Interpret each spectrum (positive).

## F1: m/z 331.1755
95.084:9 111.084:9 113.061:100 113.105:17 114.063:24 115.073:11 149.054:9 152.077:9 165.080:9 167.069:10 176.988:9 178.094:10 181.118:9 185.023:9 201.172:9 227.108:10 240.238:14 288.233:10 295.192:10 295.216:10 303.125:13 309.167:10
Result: Best ion formula, uncertain: C16H27O7+. (p = 0.57). Observed at 4.6 min.
Candidates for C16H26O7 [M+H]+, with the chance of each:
Tetraethylene glycol dimethacrylate, C=C(C)C(=O)OCCOCCOCCOCCOC(=O)C(=C)C: 0.38
something else: 0.62
Peaks:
227.108: C15H15O2+ (CH12O5 lost)
167.069: C9H11O3+ (C7H16O4 lost)
113.061: C6H9O2+
95.084: C7H11+

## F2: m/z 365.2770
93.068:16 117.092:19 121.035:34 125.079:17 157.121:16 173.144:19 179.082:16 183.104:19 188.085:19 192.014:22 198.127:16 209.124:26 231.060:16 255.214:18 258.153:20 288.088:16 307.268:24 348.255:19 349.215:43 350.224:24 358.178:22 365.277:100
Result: Best ion formula, uncertain: C19H38N2NaO3+. This scan alone may not settle the call. Much of the strong signal is not assigned to this ion. Observed at 4.7 min.

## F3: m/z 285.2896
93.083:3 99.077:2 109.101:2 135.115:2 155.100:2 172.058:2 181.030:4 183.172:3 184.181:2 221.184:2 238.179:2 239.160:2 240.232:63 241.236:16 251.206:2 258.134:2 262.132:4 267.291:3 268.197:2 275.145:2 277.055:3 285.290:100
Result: Likely formula C17H36N2O ([M+H]+, ion C17H37N2O+). This scan alone may not settle the call. (p = 0.75). Observed at 4.7 min.
Candidates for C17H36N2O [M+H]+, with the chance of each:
N-[2-(dimethylamino)ethyl]tridecanamide, CCCCCCCCCCCCC(=O)NCCN(C)C: 0.06
N-[3-(Dimethylamino)propyl]dodecanamide, CCCCCCCCCCCC(=O)NCCCN(C)C: 0.04
N-[3-(ethylamino)propyl]dodecanamide, CCCCCCCCCCCC(=O)NCCCNCC: 0.04
something else: 0.86
Peaks:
285.290: precursor
240.232: C15H30NO+ (C2H7N lost)
183.172: C12H23O+ (C5H14N2 lost)

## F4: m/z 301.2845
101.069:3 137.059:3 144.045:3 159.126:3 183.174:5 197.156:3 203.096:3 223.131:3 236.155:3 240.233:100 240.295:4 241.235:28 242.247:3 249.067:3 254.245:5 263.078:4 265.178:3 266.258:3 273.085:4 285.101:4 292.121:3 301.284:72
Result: Likely formula C17H36N2O2 ([M+H]+, ion C17H37N2O2+). This scan alone may not settle the call. (p = 0.89). Observed at 4.7 min.
Candidates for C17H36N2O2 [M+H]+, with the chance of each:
lauramidopropyl dimethylamine oxide, CCCCCCCCCCCC(=O)NCCC[N+](C)(C)[O-]: 0.45
something else: 0.55
Peaks:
301.284: precursor
254.245: C16H32NO+ (CH5NO lost)
240.233: C15H30NO+ (C2H7NO lost)
183.174: C12H23O+ (C5H14N2O lost)

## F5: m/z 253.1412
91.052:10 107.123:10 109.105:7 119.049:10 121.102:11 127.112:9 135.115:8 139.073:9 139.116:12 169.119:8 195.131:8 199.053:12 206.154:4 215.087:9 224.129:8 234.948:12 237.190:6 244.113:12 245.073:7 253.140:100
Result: Ion formula C12H22NaO4+; adduct and structure open. Another ion of the same compound would help confirm this. Observed at 4.7 min.

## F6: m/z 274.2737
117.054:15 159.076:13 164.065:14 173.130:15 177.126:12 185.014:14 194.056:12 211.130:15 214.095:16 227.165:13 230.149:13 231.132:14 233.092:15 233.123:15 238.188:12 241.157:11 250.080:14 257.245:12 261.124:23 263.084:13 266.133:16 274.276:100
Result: Best ion formula, uncertain: C16H36NO2+. Much of the strong signal is not assigned to this ion. Observed at 4.7 min.

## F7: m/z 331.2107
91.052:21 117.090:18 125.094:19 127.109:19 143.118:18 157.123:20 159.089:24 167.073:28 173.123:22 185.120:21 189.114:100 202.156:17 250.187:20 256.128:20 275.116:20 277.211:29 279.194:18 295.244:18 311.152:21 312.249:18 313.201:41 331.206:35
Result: Best ion formula, uncertain: C17H31O6+. This spectrum alone may not be enough to confirm it. Much of the strong signal is not assigned to this ion. Observed at 4.7 min.

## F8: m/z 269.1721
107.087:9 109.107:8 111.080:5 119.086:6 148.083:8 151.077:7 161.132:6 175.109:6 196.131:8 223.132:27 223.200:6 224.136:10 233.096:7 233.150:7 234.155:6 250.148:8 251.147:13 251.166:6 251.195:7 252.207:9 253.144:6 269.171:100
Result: Neutral losses: 2 H2O to 233.150, C2H6O to 223.132. Low-mass fragments fit 107.087 C8H11+. Formula: undetermined. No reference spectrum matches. Observed at 4.7 min.

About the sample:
Source: Homo sapiens
Acquired on: maXis
Sample metadata: time: Week 8; clinical group: healthy; material: skin swab, lower back; method: reverse phase C18, positive ESI, Maxis Impact II
Study: Lululemon clothes study
Repository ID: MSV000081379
